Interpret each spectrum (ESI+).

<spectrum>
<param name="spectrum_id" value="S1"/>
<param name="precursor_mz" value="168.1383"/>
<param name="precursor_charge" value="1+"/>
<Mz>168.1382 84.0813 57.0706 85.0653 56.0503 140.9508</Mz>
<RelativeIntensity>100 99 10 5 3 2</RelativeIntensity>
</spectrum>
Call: Likely formula C10H17NO ([M+H]+, ion C10H18NO+). Confidence 0.72. It comes off at 7.4 min.
Ranked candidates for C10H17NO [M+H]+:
  N-pent-4-ynylpentanamide, C#CCCCNC(=O)CCCC, p=0.21
  3-methyl-N-pent-4-ynylbutanamide, C#CCCCNC(=O)CC(C)C, p=0.09
  something else, p=0.70

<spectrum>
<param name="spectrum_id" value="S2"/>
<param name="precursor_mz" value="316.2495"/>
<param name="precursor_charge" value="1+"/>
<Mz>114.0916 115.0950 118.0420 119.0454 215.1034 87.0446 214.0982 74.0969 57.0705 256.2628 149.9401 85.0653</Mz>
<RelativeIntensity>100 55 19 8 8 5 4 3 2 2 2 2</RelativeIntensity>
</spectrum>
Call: Low-mass fragments fit 114.0916 C6H12NO+, 87.0446 C4H7O2+. It comes off at 7.5 min.

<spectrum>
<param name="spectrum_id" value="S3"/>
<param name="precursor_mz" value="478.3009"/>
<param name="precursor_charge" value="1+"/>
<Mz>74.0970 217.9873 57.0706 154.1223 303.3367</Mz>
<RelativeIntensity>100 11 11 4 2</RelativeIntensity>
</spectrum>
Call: Low-mass fragments fit 74.0970 C4H12N+. Candidate ion formulas, none certain: C23H44NO9+ 0.42. It comes off at 7.6 min.

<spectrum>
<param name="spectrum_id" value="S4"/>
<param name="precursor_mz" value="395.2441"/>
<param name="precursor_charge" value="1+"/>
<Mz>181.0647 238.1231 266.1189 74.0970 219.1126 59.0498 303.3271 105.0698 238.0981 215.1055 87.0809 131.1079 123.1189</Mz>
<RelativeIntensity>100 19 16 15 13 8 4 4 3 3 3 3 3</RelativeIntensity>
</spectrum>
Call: Low-mass fragments fit 74.0970 C4H12N+. Candidate ion formulas, none certain: C23H31N4O2+ 0.87. The first would be C23H30N4O2 as [M+H]+. It comes off at 7.7 min.

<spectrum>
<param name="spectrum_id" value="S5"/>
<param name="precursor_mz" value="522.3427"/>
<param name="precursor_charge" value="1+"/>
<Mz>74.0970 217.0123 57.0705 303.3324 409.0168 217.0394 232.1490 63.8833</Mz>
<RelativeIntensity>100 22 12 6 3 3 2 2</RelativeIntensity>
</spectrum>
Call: Low-mass fragments fit 74.0970 C4H12N+, 57.0705 C4H9+. It comes off at 7.8 min.

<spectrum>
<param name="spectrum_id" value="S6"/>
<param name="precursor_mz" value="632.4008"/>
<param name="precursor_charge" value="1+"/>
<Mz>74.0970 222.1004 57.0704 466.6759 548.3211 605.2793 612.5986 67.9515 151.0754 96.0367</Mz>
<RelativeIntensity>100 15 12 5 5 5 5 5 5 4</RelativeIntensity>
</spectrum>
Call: Low-mass fragments fit 74.0970 C4H12N+, 57.0704 C4H9+. It comes off at 7.8 min.

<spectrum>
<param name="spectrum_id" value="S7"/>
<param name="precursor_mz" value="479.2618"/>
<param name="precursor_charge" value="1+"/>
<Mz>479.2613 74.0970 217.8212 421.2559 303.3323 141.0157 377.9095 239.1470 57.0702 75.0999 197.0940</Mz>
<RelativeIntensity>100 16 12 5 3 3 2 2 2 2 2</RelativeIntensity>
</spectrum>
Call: Low-mass fragments fit 74.0970 C4H12N+, 57.0702 C4H9+. It comes off at 8.1 min.

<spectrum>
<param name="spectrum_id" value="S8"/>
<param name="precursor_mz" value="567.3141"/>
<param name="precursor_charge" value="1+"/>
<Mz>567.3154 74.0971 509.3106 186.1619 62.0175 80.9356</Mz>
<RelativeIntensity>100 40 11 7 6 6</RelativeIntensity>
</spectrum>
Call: Ion formula probably C28H48NaO10+. Another ion of the same compound would help confirm this. It comes off at 8.4 min.

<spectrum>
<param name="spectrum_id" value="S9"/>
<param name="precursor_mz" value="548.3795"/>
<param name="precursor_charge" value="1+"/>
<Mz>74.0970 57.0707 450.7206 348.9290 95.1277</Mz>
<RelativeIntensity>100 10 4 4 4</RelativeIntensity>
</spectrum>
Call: Low-mass fragments fit 74.0970 C4H12N+. Candidate ion formulas, none certain: C28H54NO9+ 0.37. It comes off at 8.5 min.

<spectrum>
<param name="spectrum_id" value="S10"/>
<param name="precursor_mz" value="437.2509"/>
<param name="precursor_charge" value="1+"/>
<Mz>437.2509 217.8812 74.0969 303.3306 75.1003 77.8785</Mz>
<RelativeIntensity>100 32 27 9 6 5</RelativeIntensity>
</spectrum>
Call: Composition C22H38NaO7+; not identified further. Another ion of the same compound would help confirm this. It comes off at 8.6 min.

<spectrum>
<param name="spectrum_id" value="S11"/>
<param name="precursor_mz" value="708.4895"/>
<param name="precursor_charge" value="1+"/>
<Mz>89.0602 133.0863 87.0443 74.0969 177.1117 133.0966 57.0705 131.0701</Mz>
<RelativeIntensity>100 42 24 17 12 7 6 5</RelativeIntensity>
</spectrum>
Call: Tentatively Octoxynol-11, CC(C)(C)CC(C)(C)c1ccc(OCCOCCOCCOCCOCCOCCOCCOCCOCCOCCOCCO)cc1 (C36H66O12, [M+NH4]+). Likely class: Benzene and substituted derivatives. Confidence 0.63. It comes off at 9.6 min.
Ranked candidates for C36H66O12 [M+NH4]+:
  Octoxynol-11, CC(C)(C)CC(C)(C)c1ccc(OCCOCCOCCOCCOCCOCCOCCOCCOCCOCCOCCO)cc1, p=0.63
  something else, p=0.37

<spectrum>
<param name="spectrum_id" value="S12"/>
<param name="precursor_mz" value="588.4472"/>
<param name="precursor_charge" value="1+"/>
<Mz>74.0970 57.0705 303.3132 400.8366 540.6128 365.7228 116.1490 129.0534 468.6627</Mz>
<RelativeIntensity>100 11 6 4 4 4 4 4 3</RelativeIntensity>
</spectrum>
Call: Low-mass fragments fit 74.0970 C4H12N+, 57.0705 C4H9+. It comes off at 9.6 min.

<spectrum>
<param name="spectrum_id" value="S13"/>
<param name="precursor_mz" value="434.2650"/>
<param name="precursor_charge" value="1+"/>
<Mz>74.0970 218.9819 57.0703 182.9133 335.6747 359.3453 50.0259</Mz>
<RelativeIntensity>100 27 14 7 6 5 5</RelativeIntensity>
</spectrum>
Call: Low-mass fragments fit 74.0970 C4H12N+, 57.0703 C4H9+. Candidate ion formulas, none certain: C23H36N3O5+ 0.09. It comes off at 9.6 min.

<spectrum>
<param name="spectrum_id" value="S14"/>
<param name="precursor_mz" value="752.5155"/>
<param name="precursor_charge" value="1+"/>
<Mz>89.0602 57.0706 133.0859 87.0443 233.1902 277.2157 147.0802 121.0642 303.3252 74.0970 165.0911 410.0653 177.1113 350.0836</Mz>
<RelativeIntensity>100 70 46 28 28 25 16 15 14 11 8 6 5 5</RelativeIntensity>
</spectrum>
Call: Likely CC(C)(C)CC(C)(C)c1ccc(OCCOCCOCCOCCOCCOCCOCCOCCOCCOCCOCCOCCO)cc1 (C38H70O13, [M+NH4]+). Likely class: Benzene and substituted derivatives. Confidence 0.74. It comes off at 9.9 min.
Ranked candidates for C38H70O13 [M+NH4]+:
  CC(C)(C)CC(C)(C)c1ccc(OCCOCCOCCOCCOCCOCCOCCOCCOCCOCCOCCOCCO)cc1, p=0.74
  CCCCCCCCc1ccc(OCCOCCOCCOCCOCCOCCOCCOCCOCCOCCOCCOCCO)cc1, p=0.04
  something else, p=0.22

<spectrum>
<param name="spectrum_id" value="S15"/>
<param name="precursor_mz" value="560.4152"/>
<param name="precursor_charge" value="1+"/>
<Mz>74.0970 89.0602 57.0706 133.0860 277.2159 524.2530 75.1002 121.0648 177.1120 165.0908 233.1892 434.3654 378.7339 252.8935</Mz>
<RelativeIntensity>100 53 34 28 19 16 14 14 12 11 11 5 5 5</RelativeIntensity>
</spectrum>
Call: Low-mass fragments fit 133.0860 C6H13O3+, 121.0648 C8H9O+, 89.0602 C4H9O2+, 74.0970 C4H12N+. It comes off at 10.0 min.

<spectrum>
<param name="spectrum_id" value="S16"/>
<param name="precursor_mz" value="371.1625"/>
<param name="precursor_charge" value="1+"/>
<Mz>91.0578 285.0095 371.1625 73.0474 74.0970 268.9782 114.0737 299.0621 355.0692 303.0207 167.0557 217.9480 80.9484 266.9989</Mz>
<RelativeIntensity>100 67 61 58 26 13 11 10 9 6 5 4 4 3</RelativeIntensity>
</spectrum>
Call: Reads as siloxane background ion. Confidence 0.95. It comes off at 10.6 min.

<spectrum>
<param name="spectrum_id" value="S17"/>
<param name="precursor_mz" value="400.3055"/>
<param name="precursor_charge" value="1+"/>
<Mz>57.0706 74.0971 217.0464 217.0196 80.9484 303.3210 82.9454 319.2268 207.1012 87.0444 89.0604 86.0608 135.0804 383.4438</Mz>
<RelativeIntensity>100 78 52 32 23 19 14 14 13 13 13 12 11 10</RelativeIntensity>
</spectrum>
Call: Low-mass fragments fit 135.0804 C9H11O+, 89.0604 C4H9O2+, 87.0444 C4H7O2+. It comes off at 10.6 min.

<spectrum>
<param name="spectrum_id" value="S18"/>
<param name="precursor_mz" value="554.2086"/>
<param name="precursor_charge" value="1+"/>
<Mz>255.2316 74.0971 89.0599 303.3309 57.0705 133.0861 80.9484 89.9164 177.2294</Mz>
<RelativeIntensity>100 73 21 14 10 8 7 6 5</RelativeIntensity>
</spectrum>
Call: Composition C35H33KNO3+; not identified further. Another ion of the same compound would help confirm this. It comes off at 10.7 min.

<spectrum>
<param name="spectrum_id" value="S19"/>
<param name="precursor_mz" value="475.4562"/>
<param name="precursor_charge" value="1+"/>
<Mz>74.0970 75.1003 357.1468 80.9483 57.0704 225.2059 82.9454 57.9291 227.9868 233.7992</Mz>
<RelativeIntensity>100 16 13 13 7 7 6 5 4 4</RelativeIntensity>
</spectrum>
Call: Low-mass fragments fit 74.0970 C4H12N+, 57.0704 C4H9+. It comes off at 11.5 min.

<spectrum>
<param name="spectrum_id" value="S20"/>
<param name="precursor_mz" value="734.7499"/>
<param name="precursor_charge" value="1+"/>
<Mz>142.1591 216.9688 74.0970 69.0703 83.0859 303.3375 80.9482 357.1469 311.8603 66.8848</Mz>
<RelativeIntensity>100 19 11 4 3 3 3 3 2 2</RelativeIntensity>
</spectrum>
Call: Low-mass fragments fit 142.1591 C9H20N+, 74.0970 C4H12N+. Candidate ion formulas, none certain: C47H96N3O2+ 0.47. It comes off at 12.3 min.

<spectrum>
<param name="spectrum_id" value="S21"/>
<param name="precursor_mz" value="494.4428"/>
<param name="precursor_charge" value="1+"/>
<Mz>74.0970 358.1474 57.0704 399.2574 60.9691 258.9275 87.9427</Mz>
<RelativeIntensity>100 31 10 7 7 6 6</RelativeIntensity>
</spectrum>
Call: Low-mass fragments fit 74.0970 C4H12N+, 57.0704 C4H9+. It comes off at 12.4 min.

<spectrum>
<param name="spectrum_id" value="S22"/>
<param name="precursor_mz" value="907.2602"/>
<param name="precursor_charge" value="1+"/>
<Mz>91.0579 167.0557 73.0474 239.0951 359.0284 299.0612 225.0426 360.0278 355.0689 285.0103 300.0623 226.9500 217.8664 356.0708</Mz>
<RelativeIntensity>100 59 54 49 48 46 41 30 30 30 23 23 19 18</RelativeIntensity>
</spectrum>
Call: Reads as siloxane background ion. Confidence 0.95. It comes off at 12.9 min.

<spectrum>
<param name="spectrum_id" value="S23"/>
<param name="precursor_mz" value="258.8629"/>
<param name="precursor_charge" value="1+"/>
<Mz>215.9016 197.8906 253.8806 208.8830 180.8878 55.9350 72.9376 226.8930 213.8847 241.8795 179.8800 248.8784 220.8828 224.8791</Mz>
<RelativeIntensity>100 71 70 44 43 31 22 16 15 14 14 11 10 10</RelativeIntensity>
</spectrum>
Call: Reads as inorganic or metal-containing ion. Confidence 0.80. It comes off at 14.4 min.

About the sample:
Source given for the study: environmental samples
Instrument: Q Exactive
Preparation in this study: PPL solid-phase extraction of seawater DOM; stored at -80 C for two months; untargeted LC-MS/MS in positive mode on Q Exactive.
Run details: method: LC-MS/MS positive mode, Q Exactive; setting: shipboard incubation experiment; material: seawater dissolved organic matter (PPL extract)
Study: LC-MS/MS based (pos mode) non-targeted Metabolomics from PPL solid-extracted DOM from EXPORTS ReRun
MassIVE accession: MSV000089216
